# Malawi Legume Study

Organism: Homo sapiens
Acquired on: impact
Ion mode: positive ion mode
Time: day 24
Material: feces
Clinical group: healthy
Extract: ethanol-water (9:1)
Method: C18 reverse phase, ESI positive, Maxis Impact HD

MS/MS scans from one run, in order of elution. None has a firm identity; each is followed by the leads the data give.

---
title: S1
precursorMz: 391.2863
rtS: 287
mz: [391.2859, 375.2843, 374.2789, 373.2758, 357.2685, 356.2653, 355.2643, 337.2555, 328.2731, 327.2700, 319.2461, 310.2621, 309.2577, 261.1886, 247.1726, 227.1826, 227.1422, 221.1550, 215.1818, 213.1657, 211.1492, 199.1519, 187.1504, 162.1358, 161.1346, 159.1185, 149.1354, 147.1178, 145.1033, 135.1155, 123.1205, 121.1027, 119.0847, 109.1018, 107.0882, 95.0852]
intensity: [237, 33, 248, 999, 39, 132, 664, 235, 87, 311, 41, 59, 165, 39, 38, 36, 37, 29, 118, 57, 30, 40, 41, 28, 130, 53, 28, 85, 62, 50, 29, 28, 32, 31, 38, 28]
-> [M+H]+ of C24H38O4; best candidate, uncertain: 12-Ketolithocholic acid, CC(CCC(=O)O)C1CCC2C3CCC4CC(O)CCC4(C)C3CC(=O)C12C. Likely class: Steroids and steroid derivatives.
Fragment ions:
- 147.1178: C11H15+
- 309.2577: C23H33+ (CH6O4 lost)
- 327.2700: C23H35O+ (CH2O2 + H2O lost)
- 337.2555: C24H33O+ (3 H2O lost)
- 355.2643: C24H35O2+ (2 H2O lost)
- 373.2758: C24H37O3+ (H2O lost)
- 391.2859: C24H39O4+ (precursor)
Candidates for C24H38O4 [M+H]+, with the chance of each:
- 12-Ketolithocholic acid, CC(CCC(=O)O)C1CCC2C3CCC4CC(O)CCC4(C)C3CC(=O)C12C (0.59)
- CC(CCC(=O)O)C1CCC2C3CCC4CCCCC4(C)C3C(=O)C(O)C12C (0.07)
- 3beta-Hydroxy-11-oxo-5beta-cholan-24-oic Acid, CC(CCC(=O)O)C1CCC2C3CCC4CC(O)CCC4(C)C3C(=O)CC12C (0.04)
- 3a,7k-chenodeoxy-cholic-acid, CC(CCC(=O)O)C1CCC2C3C(=O)CC4CC(O)CCC4(C)C3CCC12C (0.04)
- 7beta-Hydroxy-12-oxo-5beta-cholan-24-oic Acid, CC(CCC(=O)O)C1CCC2C3C(O)CC4CCCCC4(C)C3CC(=O)C12C (0.04)
- not listed (0.22)

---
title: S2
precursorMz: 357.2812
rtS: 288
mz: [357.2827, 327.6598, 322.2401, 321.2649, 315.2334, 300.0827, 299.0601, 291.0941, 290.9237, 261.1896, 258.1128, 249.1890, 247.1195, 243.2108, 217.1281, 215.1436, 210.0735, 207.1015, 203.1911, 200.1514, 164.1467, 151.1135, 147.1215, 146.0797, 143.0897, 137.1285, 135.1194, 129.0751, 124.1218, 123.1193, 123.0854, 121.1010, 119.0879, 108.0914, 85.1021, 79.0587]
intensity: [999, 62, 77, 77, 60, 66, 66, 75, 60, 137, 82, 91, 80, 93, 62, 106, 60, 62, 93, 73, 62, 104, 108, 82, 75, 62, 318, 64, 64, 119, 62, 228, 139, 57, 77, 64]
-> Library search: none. No confident formula. Neutral losses: C3H6 to 315.2334. Low-mass fragments fit 121.1010 C9H13+, 85.1021 C6H13+.

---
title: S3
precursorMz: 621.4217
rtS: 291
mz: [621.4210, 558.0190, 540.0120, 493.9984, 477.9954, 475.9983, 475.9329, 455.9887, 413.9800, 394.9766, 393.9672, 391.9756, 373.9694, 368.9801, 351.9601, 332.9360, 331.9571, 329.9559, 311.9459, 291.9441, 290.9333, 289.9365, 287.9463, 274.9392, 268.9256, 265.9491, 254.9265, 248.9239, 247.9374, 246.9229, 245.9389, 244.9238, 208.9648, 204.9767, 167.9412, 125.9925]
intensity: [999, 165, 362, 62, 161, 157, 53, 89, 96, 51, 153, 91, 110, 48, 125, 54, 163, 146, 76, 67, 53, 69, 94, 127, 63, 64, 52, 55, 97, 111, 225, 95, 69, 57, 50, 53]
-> Ion formula C30H62NaO11+; adduct and structure open. This ion alone may not settle the call. Some main peaks are unassigned, so the spectrum may be mixed.

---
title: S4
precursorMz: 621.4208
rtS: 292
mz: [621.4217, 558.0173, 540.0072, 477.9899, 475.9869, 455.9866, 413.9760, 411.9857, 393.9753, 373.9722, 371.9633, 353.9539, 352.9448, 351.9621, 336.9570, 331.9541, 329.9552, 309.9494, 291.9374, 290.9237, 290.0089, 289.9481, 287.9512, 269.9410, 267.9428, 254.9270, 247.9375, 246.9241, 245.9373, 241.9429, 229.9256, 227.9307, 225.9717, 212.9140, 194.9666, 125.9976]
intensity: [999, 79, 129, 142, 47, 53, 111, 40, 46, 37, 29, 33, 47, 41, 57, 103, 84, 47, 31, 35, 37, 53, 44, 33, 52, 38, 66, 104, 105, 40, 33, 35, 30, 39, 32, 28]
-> Ion formula C30H62NaO11+; adduct and structure open. This ion alone may not settle the call.

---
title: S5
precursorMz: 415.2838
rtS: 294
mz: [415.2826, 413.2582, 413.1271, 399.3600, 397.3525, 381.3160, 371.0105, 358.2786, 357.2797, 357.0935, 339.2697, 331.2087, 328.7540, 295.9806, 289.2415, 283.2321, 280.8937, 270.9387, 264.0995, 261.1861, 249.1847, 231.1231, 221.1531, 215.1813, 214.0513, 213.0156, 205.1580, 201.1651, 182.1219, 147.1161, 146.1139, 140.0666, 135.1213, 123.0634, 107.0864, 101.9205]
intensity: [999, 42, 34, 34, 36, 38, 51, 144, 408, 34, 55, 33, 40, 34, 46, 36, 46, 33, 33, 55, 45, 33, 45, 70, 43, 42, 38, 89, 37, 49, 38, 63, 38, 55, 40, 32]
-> Tentatively Deoxycholic acid, CC(CCC(=O)O)C1CCC2C3CCC4CC(O)CCC4(C)C3CC(O)C12C or a related isomer (C24H40O4, [M+Na]+). Likely class: Steroids and steroid derivatives.
Fragment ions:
- 107.0864: C8H11+
- 147.1161: C11H15+
- 201.1651: C15H21+
- 215.1813: C16H23+
- 221.1531: C14H21O2+
- 261.1861: C17H25O2+
- 339.2697: C24H35O+ (H5NaO3 lost)
- 357.2797: C24H37O2+ (H3NaO2 lost)
- 415.2826: C24H40NaO4+ (precursor)

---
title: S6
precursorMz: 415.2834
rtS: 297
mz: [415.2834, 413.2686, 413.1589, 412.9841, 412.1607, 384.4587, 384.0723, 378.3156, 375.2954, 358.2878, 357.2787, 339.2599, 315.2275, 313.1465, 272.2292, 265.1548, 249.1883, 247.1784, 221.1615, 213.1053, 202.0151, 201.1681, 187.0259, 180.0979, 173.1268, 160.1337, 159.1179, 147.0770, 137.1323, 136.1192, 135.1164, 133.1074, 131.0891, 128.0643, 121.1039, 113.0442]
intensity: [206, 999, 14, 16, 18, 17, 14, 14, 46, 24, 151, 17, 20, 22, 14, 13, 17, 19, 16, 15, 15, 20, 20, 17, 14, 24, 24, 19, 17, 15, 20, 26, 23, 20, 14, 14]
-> Ion formula C24H40NaO4+; adduct and structure open.

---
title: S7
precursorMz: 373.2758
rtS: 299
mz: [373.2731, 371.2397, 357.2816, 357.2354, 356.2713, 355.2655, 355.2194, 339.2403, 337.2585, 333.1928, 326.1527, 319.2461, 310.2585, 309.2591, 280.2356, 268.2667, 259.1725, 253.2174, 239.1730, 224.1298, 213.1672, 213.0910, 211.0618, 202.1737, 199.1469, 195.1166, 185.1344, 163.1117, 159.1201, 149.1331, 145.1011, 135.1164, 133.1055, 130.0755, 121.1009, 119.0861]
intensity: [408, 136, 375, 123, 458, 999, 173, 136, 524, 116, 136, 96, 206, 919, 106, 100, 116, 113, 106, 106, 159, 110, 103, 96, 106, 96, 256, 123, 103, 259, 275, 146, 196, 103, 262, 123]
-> Ion formula probably C24H37O3+. Likely class: Steroids and steroid derivatives.
Fragment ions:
- 119.0861: C9H11+
- 121.1009: C9H13+
- 135.1164: C10H15+
- 145.1011: C11H13+
- 149.1331: C11H17+
- 163.1117: C11H15O+
- 195.1166: C15H15+
- 199.1469: C15H19+
- 253.2174: C16H29O2+
- 309.2591: C23H33+ (CH2O2 + H2O lost)
- 355.2655: C24H35O2+ (H2O lost)
- 373.2731: C24H37O3+ (precursor)

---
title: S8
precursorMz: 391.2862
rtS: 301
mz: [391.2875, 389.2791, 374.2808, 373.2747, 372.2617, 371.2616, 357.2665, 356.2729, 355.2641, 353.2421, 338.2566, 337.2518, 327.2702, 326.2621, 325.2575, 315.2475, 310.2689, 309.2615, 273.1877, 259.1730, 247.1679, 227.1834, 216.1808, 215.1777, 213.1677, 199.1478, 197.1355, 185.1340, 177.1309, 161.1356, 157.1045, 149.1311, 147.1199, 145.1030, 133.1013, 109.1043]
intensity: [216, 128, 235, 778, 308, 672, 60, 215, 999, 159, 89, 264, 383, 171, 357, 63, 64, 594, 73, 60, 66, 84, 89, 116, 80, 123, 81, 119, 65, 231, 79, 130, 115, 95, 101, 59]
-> Likely 12-Ketolithocholic acid, CC(CCC(=O)O)C1CCC2C3CCC4CC(O)CCC4(C)C3CC(=O)C12C or a close isomer (C24H38O4, [M+H]+). Likely class: Steroids and steroid derivatives.
Fragment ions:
- 133.1013: C10H13+
- 185.1340: C14H17+
- 199.1478: C15H19+
- 247.1679: C16H23O2+
- 327.2702: C23H35O+ (CH2O2 + H2O lost)
- 337.2518: C24H33O+ (3 H2O lost)
- 355.2641: C24H35O2+ (2 H2O lost)
- 373.2747: C24H37O3+ (H2O lost)
- 391.2875: C24H39O4+ (precursor)
Candidates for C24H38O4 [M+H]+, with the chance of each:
- 12-Ketolithocholic acid, CC(CCC(=O)O)C1CCC2C3CCC4CC(O)CCC4(C)C3CC(=O)C12C (0.33)
- 3beta-Hydroxy-11-oxo-5beta-cholan-24-oic Acid, CC(CCC(=O)O)C1CCC2C3CCC4CC(O)CCC4(C)C3C(=O)CC12C (0.03)
- not listed (0.64)

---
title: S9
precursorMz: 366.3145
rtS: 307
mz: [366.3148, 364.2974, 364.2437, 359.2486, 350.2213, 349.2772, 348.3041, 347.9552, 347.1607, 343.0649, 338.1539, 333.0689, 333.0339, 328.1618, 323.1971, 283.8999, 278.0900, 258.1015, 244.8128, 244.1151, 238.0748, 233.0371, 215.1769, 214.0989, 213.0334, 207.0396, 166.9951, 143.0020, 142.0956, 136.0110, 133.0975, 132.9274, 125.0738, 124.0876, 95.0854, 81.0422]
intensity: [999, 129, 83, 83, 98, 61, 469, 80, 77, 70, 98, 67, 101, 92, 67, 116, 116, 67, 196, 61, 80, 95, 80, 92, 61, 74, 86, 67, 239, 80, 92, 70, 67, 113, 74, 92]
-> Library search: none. No confident formula. Neutral losses: H2O to 348.3041. Low-mass fragments fit 95.0854 C7H11+.

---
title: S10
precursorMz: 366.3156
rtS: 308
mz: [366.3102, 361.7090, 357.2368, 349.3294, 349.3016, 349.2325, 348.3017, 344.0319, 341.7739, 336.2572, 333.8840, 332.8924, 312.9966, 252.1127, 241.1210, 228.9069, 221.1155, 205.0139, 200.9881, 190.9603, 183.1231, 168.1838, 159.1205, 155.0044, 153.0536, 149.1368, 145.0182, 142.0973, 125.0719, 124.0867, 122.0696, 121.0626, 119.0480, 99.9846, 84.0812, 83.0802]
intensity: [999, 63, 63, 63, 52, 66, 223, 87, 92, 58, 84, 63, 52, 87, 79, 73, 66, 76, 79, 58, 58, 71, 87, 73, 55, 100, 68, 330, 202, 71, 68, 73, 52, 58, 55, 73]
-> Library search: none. No confident formula. Low-mass fragments fit 125.0719 C6H9N2O+, 84.0812 C5H10N+.

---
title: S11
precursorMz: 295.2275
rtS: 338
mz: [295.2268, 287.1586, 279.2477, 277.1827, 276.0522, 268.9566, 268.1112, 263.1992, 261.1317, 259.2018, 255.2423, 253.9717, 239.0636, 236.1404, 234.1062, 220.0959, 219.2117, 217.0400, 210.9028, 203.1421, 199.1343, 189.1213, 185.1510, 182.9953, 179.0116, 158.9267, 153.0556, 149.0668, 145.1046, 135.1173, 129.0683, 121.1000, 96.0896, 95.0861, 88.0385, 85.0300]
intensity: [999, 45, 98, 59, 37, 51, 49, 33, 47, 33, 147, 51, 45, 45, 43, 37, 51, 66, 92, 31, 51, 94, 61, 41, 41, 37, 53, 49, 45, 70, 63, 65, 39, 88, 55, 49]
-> Ion formula probably C18H31O3+. A better scan would help confirm this.

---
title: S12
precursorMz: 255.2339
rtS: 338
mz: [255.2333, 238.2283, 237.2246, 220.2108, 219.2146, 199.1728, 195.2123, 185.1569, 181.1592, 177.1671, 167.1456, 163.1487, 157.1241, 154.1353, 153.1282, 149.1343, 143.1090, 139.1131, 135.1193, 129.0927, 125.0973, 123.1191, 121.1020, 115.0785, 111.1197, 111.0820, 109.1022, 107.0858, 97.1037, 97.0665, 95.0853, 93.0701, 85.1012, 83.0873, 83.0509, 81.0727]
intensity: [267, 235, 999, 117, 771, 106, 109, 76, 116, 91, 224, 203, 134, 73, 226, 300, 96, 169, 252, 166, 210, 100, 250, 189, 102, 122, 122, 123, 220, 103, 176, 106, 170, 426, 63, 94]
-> Ion formula C16H31O2+; adduct and structure open. A better scan would help confirm this.

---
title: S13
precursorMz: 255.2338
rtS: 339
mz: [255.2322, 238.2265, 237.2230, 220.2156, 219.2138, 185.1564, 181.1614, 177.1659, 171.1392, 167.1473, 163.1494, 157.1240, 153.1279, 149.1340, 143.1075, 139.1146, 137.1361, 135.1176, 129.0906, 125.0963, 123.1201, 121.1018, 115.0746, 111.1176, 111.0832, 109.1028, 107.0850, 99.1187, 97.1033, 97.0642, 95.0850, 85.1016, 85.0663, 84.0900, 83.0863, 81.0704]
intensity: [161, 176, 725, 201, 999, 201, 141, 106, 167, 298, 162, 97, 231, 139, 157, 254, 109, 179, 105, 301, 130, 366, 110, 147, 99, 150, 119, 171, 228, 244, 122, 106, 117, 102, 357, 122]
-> Ion formula C16H31O2+; adduct and structure open.

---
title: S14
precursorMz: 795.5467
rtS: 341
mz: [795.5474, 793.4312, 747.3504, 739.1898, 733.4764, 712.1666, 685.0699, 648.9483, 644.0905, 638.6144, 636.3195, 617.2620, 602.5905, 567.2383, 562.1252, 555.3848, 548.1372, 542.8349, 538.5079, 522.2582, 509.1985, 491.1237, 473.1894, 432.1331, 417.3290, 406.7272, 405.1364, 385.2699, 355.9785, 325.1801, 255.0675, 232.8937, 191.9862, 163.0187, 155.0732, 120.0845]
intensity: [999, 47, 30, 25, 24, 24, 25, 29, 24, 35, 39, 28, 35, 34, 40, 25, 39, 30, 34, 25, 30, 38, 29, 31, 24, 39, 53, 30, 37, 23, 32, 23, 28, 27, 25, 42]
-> Ion formula probably C39H80NaO14+. This ion alone may not settle the call.

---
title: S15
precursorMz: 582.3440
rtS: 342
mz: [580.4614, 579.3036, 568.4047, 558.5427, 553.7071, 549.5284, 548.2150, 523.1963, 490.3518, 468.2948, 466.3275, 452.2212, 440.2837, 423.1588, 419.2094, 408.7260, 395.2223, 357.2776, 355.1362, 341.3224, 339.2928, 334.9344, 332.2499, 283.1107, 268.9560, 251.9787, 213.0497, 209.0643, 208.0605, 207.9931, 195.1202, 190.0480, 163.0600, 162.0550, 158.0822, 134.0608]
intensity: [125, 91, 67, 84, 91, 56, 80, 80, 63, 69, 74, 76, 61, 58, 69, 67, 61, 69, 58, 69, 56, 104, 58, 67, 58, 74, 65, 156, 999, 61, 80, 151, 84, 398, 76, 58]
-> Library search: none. Formula candidates: C34H48NO7+ 0.14.

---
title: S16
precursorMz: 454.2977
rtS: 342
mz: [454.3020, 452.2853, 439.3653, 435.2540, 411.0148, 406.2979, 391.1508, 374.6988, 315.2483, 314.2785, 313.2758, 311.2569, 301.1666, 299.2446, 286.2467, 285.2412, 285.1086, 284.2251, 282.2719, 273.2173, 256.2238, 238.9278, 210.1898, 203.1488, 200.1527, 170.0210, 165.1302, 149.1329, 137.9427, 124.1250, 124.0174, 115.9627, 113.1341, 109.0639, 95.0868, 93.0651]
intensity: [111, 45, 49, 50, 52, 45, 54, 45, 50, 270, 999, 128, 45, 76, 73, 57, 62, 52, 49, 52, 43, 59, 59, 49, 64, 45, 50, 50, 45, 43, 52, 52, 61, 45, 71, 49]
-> Ion formula probably C28H40NO4+. A better scan would help confirm this.
